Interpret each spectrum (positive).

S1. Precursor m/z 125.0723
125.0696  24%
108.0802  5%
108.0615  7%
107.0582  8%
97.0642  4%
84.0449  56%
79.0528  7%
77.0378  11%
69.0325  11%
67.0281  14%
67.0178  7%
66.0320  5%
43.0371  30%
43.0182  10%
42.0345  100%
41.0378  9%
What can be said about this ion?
Small ions: 84.0449 C4H6NO+, 43.0182 C2H3O+, 42.0345 C2H4N+. Often a marker: 84.0449 (glutamate or glutamine fragment); isomers are possible. No confident formula. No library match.

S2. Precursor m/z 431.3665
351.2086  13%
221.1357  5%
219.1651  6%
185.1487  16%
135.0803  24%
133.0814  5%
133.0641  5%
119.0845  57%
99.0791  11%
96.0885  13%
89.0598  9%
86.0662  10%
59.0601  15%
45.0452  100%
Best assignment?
Small ions: 89.0598 C4H9O2+, 59.0601 C2H7N2+. No confident formula. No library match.

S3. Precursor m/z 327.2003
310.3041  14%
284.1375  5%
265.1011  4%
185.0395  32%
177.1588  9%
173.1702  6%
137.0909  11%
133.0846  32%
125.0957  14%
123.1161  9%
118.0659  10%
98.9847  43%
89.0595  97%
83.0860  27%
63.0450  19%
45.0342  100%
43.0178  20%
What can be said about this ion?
[M+H]+ of C14H30O8, probably heptaethylene glycol, OCCOCCOCCOCCOCCOCCOCCO. Confidence 0.71.
Chance of each structure for C14H30O8 [M+H]+: heptaethylene glycol, OCCOCCOCCOCCOCCOCCOCCO, p=0.71; none of these, p=0.29
Peak formulas, by exact mass: m/z 125.0957 C8H13O+; m/z 123.1161 C9H15+; m/z 89.0595 C4H9O2+ (*CCOCCO); m/z 83.0860 C6H11+; m/z 45.0342 C2H5O+; m/z 43.0178 C2H3O+

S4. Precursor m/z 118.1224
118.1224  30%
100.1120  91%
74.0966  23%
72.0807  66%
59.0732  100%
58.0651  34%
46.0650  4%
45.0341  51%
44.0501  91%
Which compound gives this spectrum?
[M+H]+ of C6H15NO, probably N,N-Diethylethanolamine, CCN(CC)CCO. Class: Organonitrogen compounds. Confidence 0.80.
Chance of each structure for C6H15NO [M+H]+: N,N-Diethylethanolamine, CCN(CC)CCO, p=0.80; none of these, p=0.20
Peak formulas, by exact mass: m/z 118.1224 C6H16NO+ (precursor); m/z 100.1120 C6H14N+ (H2O lost); m/z 74.0966 C4H12N+ (C2H4O lost); m/z 72.0807 C4H10N+ (C2H6O lost); m/z 58.0651 C3H8N+ (C3H8O lost); m/z 46.0650 C2H8N+ (C4H8O lost); m/z 45.0341 C2H5O+ (C4H11N lost); m/z 44.0501 C2H6N+ (C4H10O lost)

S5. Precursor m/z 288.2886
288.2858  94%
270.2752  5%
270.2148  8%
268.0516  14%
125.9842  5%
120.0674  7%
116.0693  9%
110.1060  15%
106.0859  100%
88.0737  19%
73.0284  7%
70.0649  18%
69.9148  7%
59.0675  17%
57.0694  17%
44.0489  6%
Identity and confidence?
Formula candidates: C17H38NO2+ (score 0.64, explains 38%). Top candidate: [M+H]+ of C17H37NO2. If C17H38NO2+: fragments: 106.0859 C4H12NO2+, 73.0284 C3H5O2+, 70.0649 C4H8N+, 57.0694 C4H9+, 44.0489 C2H6N+. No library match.

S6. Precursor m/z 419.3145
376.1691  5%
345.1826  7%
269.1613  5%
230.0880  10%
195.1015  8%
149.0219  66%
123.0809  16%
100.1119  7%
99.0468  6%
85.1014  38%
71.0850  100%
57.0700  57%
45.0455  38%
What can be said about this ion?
Tentative composition C26H43O4+. The call may need more than this one scan. Confidence 0.67.
Peak formulas, by exact mass: m/z 195.1015 C11H15O3+; m/z 123.0809 C8H11O+; m/z 85.1014 C6H13+; m/z 71.0850 C5H11+; m/z 57.0700 C4H9+

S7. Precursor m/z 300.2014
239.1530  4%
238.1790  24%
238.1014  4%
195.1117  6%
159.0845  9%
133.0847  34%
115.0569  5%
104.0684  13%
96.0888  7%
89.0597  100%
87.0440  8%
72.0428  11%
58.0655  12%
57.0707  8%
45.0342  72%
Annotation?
[M+NH4]+ of C12H26O7, probably Hexaethylene glycol, OCCOCCOCCOCCOCCOCCO. Confidence 0.87.
Chance of each structure for C12H26O7 [M+NH4]+: Hexaethylene glycol, OCCOCCOCCOCCOCCOCCO, p=0.87; none of these, p=0.13
Peak formulas, by exact mass: m/z 89.0597 C4H9O2+ (*CCOCCO); m/z 87.0440 C4H7O2+; m/z 57.0707 C4H9+; m/z 45.0342 C2H5O+

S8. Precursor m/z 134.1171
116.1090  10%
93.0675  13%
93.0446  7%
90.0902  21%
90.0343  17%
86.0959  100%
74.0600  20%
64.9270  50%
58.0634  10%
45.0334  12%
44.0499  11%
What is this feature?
Ion C6H16NO2+, likely [M+H]+ of C6H15NO2; structure open. Confidence 0.87.
Peak formulas, by exact mass: m/z 90.0902 C4H12NO+ (C2H4O lost); m/z 86.0959 C5H12N+ (CH4O2 lost); m/z 74.0600 C3H8NO+ (C3H8O lost); m/z 45.0334 C2H5O+ (C4H11NO lost); m/z 44.0499 C2H6N+ (C4H10O2 lost)

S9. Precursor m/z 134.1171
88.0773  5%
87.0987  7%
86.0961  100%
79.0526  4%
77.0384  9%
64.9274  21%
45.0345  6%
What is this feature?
Tentative composition C6H16NO2+. The call may need more than this one scan. Confidence 0.84.
Peak formulas, by exact mass: m/z 86.0961 C5H12N+ (CH4O2 lost); m/z 45.0345 C2H5O+ (C4H11NO lost)

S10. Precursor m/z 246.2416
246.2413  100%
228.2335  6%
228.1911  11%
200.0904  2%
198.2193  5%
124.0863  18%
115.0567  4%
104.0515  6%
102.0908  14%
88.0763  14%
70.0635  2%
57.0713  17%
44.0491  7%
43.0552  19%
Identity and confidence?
Tentative composition C14H32NO2+.

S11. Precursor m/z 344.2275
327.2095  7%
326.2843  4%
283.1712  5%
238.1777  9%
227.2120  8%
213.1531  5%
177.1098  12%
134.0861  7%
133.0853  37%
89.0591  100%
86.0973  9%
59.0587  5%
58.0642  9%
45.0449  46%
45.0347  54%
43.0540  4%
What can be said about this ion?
Small ions: 89.0591 C4H9O2+, 86.0973 C5H12N+, 58.0642 C3H8N+. Often a marker: 89.0591 (polyethylene glycol unit); isomers are possible. No confident formula. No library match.

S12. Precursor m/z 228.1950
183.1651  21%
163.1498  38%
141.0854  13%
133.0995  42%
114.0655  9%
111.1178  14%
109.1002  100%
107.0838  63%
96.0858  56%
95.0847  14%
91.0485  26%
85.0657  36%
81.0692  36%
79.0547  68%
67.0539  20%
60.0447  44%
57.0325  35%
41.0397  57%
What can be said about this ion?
Ion C13H26NO2+, likely [M+H]+ of C13H25NO2; structure open. Confidence 0.73.
Peak formulas, by exact mass: m/z 109.1002 C8H13+; m/z 95.0847 C7H11+; m/z 85.0657 C5H9O+; m/z 81.0692 C6H9+; m/z 79.0547 C6H7+; m/z 67.0539 C5H7+; m/z 60.0447 C2H6NO+; m/z 57.0325 C3H5O+

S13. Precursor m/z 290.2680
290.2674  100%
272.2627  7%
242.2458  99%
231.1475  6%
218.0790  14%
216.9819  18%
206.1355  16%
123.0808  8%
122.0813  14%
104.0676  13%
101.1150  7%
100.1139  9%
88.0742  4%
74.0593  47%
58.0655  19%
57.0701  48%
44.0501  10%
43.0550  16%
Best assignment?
Tentative composition C16H36NO3+. The call may need more than this one scan.

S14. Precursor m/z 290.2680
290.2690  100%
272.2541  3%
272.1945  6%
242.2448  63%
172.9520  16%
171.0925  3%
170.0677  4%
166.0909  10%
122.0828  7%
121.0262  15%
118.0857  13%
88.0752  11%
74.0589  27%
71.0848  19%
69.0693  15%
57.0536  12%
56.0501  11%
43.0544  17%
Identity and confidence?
Tentative composition C16H36NO3+.

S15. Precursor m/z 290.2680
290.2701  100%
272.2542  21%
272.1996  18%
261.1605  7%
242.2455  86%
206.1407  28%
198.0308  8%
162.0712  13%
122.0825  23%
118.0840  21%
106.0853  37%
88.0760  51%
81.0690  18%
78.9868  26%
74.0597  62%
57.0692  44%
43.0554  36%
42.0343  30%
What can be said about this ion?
Ion C16H36NO3+, likely [M+H]+ of C16H35NO3; structure open.

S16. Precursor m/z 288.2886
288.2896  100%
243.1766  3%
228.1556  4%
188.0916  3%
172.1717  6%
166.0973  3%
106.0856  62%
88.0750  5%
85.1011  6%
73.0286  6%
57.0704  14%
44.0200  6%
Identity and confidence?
The ion is C17H38NO2+. Confidence 0.94.
Chance of each structure for C17H34O2 [M+NH4]+: Methyl hexadecanoate, CCCCCCCCCCCCCCCC(=O)OC, p=0.30; FA 17:0, CCCCCCCCCCCCCCCCC(=O)O, p=0.10; none of these, p=0.60
Peak formulas, by exact mass: m/z 288.2896 C17H38NO2+ (precursor); m/z 106.0856 C4H12NO2+; m/z 88.0750 C4H10NO+; m/z 85.1011 C6H13+; m/z 73.0286 C3H5O2+; m/z 57.0704 C4H9+

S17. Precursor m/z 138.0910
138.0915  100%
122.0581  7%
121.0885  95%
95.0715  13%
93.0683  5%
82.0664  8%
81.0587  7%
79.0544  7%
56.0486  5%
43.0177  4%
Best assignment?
Tentative composition C8H12NO+. The call may need more than this one scan. Confidence 0.84.
Chance of each structure for C8H12NO [M]+: 1-hydroxy-3,4,5-trimethylpyridin-1-ium, Cc1c[n+](O)cc(C)c1C, p=0.14; 1-hydroxy-2,4,6-trimethylpyridin-1-ium, Cc1cc(C)[n+](O)c(C)c1, p=0.13; 1-hydroxy-2,3,6-trimethylpyridin-1-ium, Cc1ccc(C)[n+](O)c1C, p=0.09; 1-hydroxy-2,3,4-trimethylpyridin-1-ium, Cc1cc[n+](O)c(C)c1C, p=0.03; none of these, p=0.61
Peak formulas, by exact mass: m/z 138.0915 C8H12NO+ (precursor); m/z 121.0885 C8H11N+•; m/z 79.0544 C6H7+ (C2H5NO lost); m/z 56.0486 C3H6N+ (C5H6O lost); m/z 43.0177 C2H3O+ (C6H9N lost)

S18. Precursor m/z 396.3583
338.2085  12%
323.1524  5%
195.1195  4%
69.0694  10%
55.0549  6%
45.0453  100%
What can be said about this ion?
Small ions: 69.0694 C5H9+, 55.0549 C4H7+. Formula candidates: C23H46N3O2+ (score 0.44, explains 58%). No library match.

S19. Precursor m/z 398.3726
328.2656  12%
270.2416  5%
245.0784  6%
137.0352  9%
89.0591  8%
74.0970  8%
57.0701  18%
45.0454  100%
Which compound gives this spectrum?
Small ions: 89.0591 C4H9O2+, 74.0970 C4H12N+, 57.0701 C4H9+. Formula candidates: C23H48N3O2+ (score 0.49, explains 62%). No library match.

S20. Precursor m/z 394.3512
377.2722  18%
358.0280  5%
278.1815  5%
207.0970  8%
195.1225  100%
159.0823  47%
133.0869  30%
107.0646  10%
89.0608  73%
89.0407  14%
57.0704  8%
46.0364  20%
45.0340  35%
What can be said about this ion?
Tentative composition C21H48NO5+. The call may need more than this one scan.

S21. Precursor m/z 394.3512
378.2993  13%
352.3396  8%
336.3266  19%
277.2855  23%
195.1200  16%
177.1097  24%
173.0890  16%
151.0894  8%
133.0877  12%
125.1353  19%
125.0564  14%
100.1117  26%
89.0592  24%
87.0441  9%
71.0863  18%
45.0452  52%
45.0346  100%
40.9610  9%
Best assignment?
Small ions: 100.1117 C6H14N+, 89.0592 C4H9O2+, 87.0441 C4H7O2+, 71.0863 C5H11+. Often a marker: 89.0592 (polyethylene glycol unit); isomers are possible. No confident formula. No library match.

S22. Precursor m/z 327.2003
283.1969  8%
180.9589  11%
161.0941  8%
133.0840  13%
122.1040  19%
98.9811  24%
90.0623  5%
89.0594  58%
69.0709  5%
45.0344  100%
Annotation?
Tentatively heptaethylene glycol, OCCOCCOCCOCCOCCOCCOCCO (C14H30O8, [M+H]+). This ion alone may not settle the call. Confidence 0.56.
Peak formulas, by exact mass: m/z 89.0594 C4H9O2+; m/z 45.0344 C2H5O+

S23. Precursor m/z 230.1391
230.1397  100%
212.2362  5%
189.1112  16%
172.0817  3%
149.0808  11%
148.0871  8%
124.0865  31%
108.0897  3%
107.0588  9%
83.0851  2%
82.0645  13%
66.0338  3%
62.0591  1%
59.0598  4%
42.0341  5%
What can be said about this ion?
Tentative composition C12H16N5+. Confidence 0.62.
Peak formulas, by exact mass: m/z 230.1397 C12H16N5+ (precursor); m/z 148.0871 C8H10N3+ (C4H6N2 lost); m/z 124.0865 C6H10N3+; m/z 83.0851 C6H11+; m/z 82.0645 C5H8N+; m/z 66.0338 C4H4N+; m/z 59.0598 C2H7N2+; m/z 42.0341 C2H4N+

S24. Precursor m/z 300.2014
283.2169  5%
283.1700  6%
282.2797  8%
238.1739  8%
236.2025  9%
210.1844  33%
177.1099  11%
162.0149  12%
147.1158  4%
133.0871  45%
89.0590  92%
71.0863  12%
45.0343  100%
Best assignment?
[M+NH4]+ of C12H26O7, probably Hexaethylene glycol, OCCOCCOCCOCCOCCOCCO. Confidence 0.88.
Chance of each structure for C12H26O7 [M+NH4]+: Hexaethylene glycol, OCCOCCOCCOCCOCCOCCO, p=0.88; none of these, p=0.12
Peak formulas, by exact mass: m/z 147.1158 C11H15+; m/z 89.0590 C4H9O2+ (*CCOCCO); m/z 71.0863 C5H11+; m/z 45.0343 C2H5O+

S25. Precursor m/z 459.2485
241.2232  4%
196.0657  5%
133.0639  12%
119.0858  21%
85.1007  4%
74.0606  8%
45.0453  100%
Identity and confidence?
Small ions: 119.0858 C9H11+, 74.0606 C3H8NO+. No confident formula. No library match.

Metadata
Species: Homo sapiens
MS platform: 6545 Q-TOF LC/MS
Project: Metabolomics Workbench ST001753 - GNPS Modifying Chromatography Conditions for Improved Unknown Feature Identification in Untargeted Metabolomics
